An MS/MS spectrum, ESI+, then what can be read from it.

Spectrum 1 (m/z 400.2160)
strong (>30%): 113.059 [C6H9O2+] 131.070 [C6H11O3+] 141.054 [C7H9O3+] 145.085 [C7H13O3+] 191.090 [C8H15O5+]
medium (5-30%): 89.059 [C4H9O2+] 119.070 [C5H11O3+] 127.038 [C6H7O3+] 347.111 365.121
What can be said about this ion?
Tentative composition C16H34NO10+. Observed at 3.6 min.
Possible structures for C16H30O10 [M+NH4]+ (probability): 0.18 beta-Glcp3,6Me2-(1->4)-Rhap2,3-Me2, COCC1OC(OC2C(C)OC(O)C(OC)C2OC)C(O)C(OC)C1O; 0.06 COCC1OC(OC2C(CO)OC(O)C(OC)C2OC)C(OC)C1OC; 0.03 COCC1OC(OC)C(OC)C(O)C1OC1OC(C)C(OC)C(O)C1O; 0.73 not listed

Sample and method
Source given for the study: environmental samples
Acquired on: Q Exactive
Extract: solid phase extraction (PPL), methanol
Material: soil dissolved organic matter
Method: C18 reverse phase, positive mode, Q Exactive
Data set: Soil DOM
Keywords: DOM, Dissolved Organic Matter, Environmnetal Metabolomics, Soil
